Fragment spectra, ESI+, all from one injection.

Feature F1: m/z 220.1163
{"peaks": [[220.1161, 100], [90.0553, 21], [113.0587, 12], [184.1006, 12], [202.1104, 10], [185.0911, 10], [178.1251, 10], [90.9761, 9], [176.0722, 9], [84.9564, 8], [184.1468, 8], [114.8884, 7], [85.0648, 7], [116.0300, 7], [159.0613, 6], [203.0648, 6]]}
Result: Composition C9H18NO5+; not identified further. This scan alone may not settle the call. Retention 1.5 min.

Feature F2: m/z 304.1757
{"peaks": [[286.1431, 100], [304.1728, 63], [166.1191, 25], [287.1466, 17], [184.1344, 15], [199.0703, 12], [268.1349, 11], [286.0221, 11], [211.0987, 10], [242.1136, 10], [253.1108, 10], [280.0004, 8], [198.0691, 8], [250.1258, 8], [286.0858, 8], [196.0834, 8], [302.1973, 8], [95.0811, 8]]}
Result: Composition C14H26NO6+; not identified further. This scan alone may not settle the call. Retention 2.2 min.

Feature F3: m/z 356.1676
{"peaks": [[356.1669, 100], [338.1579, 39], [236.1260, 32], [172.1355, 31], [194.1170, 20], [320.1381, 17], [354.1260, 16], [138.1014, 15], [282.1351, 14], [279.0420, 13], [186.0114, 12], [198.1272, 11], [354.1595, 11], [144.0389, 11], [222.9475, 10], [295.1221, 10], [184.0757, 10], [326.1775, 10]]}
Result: Best ion formula, uncertain: C15H27NNaO7+. Another ion of the same compound would help confirm this. Retention 2.2 min.

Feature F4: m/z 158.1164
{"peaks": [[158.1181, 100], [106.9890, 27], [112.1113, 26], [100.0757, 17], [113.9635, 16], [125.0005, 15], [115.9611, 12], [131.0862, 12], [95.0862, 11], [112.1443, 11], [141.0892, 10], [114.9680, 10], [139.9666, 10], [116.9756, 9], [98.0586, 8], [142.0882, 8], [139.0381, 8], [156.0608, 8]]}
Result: Composition C8H16NO2+; not identified further. This scan alone may not settle the call. Retention 1.2 min.

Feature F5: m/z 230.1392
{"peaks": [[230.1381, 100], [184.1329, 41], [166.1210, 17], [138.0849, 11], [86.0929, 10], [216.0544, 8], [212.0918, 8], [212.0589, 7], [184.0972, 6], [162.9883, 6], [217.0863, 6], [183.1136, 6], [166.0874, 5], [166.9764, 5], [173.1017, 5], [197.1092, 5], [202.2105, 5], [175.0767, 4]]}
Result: C11H20NO4+; most likely C11H19NO4 as [M+H]+. No structure assigned. Retention 2.0 min.

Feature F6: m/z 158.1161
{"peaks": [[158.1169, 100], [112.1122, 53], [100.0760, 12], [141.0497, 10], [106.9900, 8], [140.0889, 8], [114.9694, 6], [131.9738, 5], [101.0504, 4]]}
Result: Low-mass fragments fit 112.1122 C7H14N+, 100.0760 C5H10NO+. No formula scored well. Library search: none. Retention 1.2 min.

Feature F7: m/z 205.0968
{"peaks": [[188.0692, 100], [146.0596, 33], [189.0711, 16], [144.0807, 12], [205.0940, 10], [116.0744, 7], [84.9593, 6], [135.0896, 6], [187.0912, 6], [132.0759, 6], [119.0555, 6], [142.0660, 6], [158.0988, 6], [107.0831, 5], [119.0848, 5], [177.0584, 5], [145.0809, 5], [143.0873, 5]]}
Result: Likely Tryptophan, NC(Cc1c[nH]c2ccccc12)C(=O)O (C11H12N2O2, [M+H]+). Class: Indoles and derivatives. This scan alone may not settle the call. Estimated probability 0.87. Retention 1.9 min.
Peak assignments: 119.0848 C9H11+ loss of C2H2N2O2; 144.0807 C10H10N+ loss of CH3NO2; 146.0596 C9H8NO+ loss of C2H5NO; 188.0692 C11H10NO2+ loss of NH3
Candidates for C11H12N2O2 [M+H]+, with the chance of each: Tryptophan, NC(Cc1c[nH]c2ccccc12)C(=O)O 0.87; none of these 0.13

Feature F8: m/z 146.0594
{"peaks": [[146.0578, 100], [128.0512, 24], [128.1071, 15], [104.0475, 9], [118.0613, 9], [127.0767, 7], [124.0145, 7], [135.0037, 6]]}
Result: Precursor loses C2H2O to 104.0475. No formula scored well. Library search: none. Retention 1.3 min.

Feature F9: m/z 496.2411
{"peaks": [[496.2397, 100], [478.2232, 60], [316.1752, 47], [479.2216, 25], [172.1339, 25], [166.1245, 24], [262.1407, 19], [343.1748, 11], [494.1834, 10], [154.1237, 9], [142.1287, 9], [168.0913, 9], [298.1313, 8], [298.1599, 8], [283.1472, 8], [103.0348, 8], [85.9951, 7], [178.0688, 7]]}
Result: Precursor loses C6H12O6 to 316.1752, C12H20O10 to 172.1339. Low-mass fragments fit 172.1339 C9H18NO2+. No formula scored well. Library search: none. Retention 2.2 min.

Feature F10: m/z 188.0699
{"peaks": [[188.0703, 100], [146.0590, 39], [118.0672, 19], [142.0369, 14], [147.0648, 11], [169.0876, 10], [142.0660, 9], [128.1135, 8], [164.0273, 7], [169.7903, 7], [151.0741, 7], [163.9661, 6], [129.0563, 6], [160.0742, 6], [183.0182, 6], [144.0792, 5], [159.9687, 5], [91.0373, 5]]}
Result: Composition C11H10NO2+; not identified further. Retention 1.9 min.

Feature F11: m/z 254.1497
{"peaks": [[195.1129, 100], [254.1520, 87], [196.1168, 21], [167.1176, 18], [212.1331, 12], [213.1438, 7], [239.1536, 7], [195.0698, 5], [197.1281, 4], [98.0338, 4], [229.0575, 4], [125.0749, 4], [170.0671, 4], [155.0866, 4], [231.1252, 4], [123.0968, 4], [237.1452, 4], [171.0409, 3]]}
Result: Formula candidates: C12H20N3O3+ (score 0.12, explains 37%). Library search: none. Retention 2.0 min.

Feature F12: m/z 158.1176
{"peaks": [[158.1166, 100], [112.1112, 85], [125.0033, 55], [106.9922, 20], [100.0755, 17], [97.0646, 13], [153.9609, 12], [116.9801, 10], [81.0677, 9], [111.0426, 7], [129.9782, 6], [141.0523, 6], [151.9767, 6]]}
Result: C8H16NO2+; most likely C8H15NO2 as [M+H]+. No structure assigned. Estimated probability 0.80. Retention 1.2 min.
Peak assignments: 97.0646 C6H9O+ loss of C2H7NO; 100.0755 C5H10NO+ loss of C3H6O; 112.1112 C7H14N+ loss of CH2O2; 158.1166 C8H16NO2+ (precursor)

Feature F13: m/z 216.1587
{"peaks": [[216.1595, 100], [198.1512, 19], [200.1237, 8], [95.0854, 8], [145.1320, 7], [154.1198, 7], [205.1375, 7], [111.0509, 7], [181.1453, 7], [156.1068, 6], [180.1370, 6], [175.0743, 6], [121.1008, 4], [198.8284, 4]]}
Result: Best ion formula, uncertain: C11H22NO3+. Retention 2.2 min.

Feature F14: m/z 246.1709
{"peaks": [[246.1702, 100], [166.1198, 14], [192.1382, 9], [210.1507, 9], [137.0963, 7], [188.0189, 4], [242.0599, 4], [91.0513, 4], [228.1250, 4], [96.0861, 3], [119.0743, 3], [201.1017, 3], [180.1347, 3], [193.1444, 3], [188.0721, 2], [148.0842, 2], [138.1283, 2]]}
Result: Composition C12H24NO4+; not identified further. This scan alone may not settle the call. Retention 2.2 min.

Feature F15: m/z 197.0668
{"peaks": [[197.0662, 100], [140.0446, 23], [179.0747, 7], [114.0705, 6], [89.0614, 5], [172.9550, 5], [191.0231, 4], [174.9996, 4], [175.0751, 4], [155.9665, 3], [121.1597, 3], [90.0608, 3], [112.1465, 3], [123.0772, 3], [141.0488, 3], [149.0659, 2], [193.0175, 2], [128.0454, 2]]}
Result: C7H9N4O3+; most likely C7H8N4O3 as [M+H]+. No structure assigned. Retention 2.0 min.

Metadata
Species: Homo sapiens
Mass spectrometer: maXis
Study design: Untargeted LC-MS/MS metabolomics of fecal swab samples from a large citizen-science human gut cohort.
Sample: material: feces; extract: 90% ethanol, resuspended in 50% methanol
Study: AmericanGut3K dataset
